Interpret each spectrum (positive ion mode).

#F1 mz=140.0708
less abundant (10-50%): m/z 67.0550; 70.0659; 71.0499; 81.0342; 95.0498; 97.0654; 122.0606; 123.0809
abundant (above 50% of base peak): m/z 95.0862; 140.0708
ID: Composition C7H10NO2+; not identified further. Confidence 0.99. RT = 4.2 min.
Peak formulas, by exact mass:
  67.0550 C5H7+
  70.0659 C4H8N+
  71.0499 C4H7O+
  81.0342 C5H5O+
  95.0498 C6H7O+
  97.0654 C6H9O+
  122.0606 C7H8NO+
  140.0708 C7H10NO2+ (precursor)

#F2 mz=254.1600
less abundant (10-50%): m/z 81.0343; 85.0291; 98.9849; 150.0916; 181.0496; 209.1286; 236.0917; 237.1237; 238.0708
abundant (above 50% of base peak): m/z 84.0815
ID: Fragments with one fitting formula: 84.0815 C5H10N+, 81.0343 C5H5O+. Possible markers: 84.0815 (lysine or pipecolate immonium). RT = 4.3 min

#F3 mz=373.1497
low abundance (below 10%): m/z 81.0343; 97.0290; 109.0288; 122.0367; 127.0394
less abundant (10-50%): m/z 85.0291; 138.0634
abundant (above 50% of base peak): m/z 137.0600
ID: Ion C17H25O9+, likely [M+H]+ of C17H24O9; structure open. Confidence 0.82. RT = 4.3 min.
Peak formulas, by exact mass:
  85.0291 C4H5O2+
  97.0290 C5H5O2+
  127.0394 C6H7O3+
  137.0600 C8H9O2+

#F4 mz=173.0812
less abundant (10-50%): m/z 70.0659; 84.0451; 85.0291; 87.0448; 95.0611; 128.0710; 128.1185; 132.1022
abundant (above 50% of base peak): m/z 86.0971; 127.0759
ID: Losses from the precursor: CH2O2 to 127.0759. Fragments with one fitting formula: 128.0710 C6H10NO2+, 127.0759 C7H11O2+, 95.0611 C5H7N2+, 87.0448 C4H7O2+, 85.0291 C4H5O2+. RT = 4.3 min

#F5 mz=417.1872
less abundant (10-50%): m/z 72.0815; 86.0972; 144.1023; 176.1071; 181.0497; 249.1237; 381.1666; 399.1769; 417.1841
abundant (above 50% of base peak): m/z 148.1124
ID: Losses from the precursor: H2O to 399.1769, 2 H2O to 381.1666. Candidate ion formulas, none certain: C18H29N2O9+ (80% of fragment height). The first would be C18H28N2O9 as [M+H]+. If C18H29N2O9+: fragments: 399.1769 C18H27N2O8+, 381.1666 C18H25N2O7+, 249.1237 C13H17N2O3+, 181.0497 C9H9O4+, 176.1071 C11H14NO+, 148.1124 C10H14N+, 144.1023 C7H14NO2+, 86.0972 C5H12N+, 72.0815 C4H10N+. RT = 4.2 min

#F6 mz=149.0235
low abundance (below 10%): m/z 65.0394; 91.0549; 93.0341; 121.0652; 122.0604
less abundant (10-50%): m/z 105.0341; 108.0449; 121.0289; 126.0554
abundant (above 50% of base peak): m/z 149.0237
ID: Composition C8H5O3+; not identified further. This scan alone may not settle the call. RT = 4.2 min

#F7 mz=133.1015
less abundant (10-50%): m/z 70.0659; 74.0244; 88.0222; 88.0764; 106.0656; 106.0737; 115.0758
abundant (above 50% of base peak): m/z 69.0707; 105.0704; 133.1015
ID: Losses from the precursor: C2H4 to 105.0704. Fragments with one fitting formula: 105.0704 C8H9+, 69.0707 C5H9+. RT = 4.2 min

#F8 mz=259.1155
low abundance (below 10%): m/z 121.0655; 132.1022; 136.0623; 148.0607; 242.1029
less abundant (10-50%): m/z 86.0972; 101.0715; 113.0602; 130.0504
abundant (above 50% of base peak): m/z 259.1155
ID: Fragments with one fitting formula: 136.0623 C5H6N5+, 121.0655 C8H9O+, 101.0715 C4H9N2O+, 86.0972 C5H12N+. Possible markers: 136.0623 (protonated adenine), 86.0972 (leucine or isoleucine immonium). RT = 4.2 min

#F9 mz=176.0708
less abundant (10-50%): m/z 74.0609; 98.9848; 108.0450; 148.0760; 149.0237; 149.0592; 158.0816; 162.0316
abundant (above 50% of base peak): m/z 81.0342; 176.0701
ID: Composition C10H10NO2+; not identified further. RT = 4.2 min

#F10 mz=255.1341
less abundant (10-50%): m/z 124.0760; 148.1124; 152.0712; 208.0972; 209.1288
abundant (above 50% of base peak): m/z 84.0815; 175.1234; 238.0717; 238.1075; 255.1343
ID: Ion C12H19N2O4+, likely [M+H]+ of C12H18N2O4; structure open. Confidence 0.90. RT = 4.2 min.
Peak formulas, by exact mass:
  84.0815 C5H10N+
  124.0760 C7H10NO+
  148.1124 C10H14N+
  152.0712 C8H10NO2+
  175.1234 C11H15N2+
  208.0972 C11H14NO3+
  209.1288 C11H17N2O2+
  238.1075 C12H16NO4+
  255.1343 C12H19N2O4+ (precursor)
Possible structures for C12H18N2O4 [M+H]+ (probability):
  Furosine, NC(CCCCNCC(=O)c1ccco1)C(=O)O, p=20%
  Pyridosine, Cc1cc(=O)c(O)cn1CCCCC(N)C(=O)O, p=9%
  none of these, p=71%

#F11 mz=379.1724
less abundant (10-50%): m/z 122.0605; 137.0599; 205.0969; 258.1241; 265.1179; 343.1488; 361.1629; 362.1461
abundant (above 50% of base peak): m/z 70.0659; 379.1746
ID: Losses from the precursor: NH3 to 362.1461, H2O to 361.1629. Fragments with one fitting formula: 122.0605 C7H8NO+. RT = 4.2 min

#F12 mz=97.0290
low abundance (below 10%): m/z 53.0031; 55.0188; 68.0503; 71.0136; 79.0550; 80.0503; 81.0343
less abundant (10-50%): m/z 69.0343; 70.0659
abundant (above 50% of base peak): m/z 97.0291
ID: Losses from the precursor: CO to 69.0343, C2H2O to 55.0188. Fragments with one fitting formula: 81.0343 C5H5O+. RT = 4.3 min

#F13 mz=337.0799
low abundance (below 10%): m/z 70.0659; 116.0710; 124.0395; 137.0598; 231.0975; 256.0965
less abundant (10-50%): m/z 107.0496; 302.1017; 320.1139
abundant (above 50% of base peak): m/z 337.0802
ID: Best ion formula, uncertain: C13H18KN2O6+. Another ion of the same compound would help confirm this. Confidence 0.82. RT = 4.3 min.
Peak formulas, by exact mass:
  70.0659 C4H8N+
  107.0496 C7H7O+
  116.0710 C5H10NO2+
  124.0395 C6H6NO2+
  137.0598 C8H9O2+
  337.0802 C13H18KN2O6+ (precursor)

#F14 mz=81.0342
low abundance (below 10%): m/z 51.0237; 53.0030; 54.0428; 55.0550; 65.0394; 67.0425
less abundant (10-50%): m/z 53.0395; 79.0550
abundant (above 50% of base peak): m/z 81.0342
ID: Losses from the precursor: CO to 53.0395. RT = 4.3 min

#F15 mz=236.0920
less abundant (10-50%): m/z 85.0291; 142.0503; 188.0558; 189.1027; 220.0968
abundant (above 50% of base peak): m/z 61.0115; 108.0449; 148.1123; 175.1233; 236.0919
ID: Fragments with one fitting formula: 148.1123 C10H14N+, 142.0503 C6H8NO3+, 108.0449 C6H6NO+, 85.0291 C4H5O2+. RT = 4.2 min

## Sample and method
Source: Cyrtopodium glutiniferum
Acquired on: Q Exactive Plus
Preparation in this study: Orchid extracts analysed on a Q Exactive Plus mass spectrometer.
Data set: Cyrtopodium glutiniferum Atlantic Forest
